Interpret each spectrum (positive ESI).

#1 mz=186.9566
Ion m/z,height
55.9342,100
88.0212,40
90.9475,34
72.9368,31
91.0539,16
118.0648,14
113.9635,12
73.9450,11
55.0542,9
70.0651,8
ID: Reads as inorganic or metal-containing ion. RT = 34 s

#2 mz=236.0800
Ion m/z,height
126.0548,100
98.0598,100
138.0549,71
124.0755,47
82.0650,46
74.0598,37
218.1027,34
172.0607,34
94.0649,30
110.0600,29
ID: Fragments with one fitting formula: 126.0548 C6H8NO2+, 124.0755 C7H10NO+, 110.0600 C6H8NO+, 98.0598 C5H8NO+, 94.0649 C6H8N+, 82.0650 C5H8N+, 74.0598 C3H8NO+. No confident formula. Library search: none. RT = 48 s

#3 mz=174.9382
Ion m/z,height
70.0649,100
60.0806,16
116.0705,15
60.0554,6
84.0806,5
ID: No confident formula. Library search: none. RT = 45 s

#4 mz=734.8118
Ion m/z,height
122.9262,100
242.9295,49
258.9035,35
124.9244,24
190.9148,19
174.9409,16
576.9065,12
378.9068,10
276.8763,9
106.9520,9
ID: Probably not a sample metabolite as such: salt cluster ion, C10O10F15Na4K2+. RT = 47 s

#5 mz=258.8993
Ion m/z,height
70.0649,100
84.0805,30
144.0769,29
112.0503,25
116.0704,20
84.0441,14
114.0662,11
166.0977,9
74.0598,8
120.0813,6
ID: No confident formula. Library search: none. RT = 47 s

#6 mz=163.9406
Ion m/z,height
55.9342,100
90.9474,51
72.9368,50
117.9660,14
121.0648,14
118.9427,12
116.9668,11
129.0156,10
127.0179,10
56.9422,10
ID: Reads as inorganic or metal-containing ion. RT = 34 s

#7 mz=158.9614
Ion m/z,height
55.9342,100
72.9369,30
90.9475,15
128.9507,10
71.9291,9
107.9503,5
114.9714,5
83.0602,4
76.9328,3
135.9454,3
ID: Reads as inorganic or metal-containing ion. RT = 40 s

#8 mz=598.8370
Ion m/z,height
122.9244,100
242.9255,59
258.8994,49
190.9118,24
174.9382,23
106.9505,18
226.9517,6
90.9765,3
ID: Reads as inorganic or metal-containing ion. RT = 46 s

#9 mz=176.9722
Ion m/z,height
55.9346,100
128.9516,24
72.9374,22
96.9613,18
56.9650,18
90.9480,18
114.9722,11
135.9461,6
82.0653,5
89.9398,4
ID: Reads as inorganic or metal-containing ion. RT = 38 s

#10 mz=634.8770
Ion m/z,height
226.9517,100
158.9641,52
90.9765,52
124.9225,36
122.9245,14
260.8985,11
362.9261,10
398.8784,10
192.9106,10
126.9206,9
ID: Reads as inorganic or metal-containing ion. RT = 46 s

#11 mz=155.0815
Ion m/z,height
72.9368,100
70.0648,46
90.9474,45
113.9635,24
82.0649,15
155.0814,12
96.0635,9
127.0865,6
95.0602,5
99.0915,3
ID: Tentative composition C7H11N2O2+. Some main peaks are unassigned, so the spectrum may be mixed. RT = 40 s

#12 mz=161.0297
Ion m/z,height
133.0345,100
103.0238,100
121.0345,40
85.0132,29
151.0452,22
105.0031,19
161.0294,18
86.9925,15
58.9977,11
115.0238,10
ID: Probably not a sample metabolite as such: magnesium adduct ion, MgC4H9O5+. RT = 42 s

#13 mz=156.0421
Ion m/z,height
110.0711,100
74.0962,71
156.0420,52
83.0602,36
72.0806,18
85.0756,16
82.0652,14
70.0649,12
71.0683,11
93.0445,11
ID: Fragments with one fitting formula: 93.0445 C5H5N2+, 72.0806 C4H10N+. No confident formula. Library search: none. RT = 44 s

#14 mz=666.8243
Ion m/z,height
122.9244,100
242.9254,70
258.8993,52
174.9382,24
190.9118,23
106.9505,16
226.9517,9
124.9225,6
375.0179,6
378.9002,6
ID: Reads as inorganic or metal-containing ion. RT = 46 s

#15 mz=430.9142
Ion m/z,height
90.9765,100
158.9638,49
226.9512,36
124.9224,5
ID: Probably not a sample metabolite as such: salt cluster ion, C6H6O12Na7+. RT = 45 s

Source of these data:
Organism or sample type: Amycolatopsis japonicum
Instrument: Orbitrap ID-X
Study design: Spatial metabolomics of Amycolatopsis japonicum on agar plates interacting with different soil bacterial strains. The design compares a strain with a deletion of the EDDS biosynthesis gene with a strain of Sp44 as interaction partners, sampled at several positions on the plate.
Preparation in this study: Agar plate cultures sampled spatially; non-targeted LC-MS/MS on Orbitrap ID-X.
Sample metadata: setting: agar plate
Data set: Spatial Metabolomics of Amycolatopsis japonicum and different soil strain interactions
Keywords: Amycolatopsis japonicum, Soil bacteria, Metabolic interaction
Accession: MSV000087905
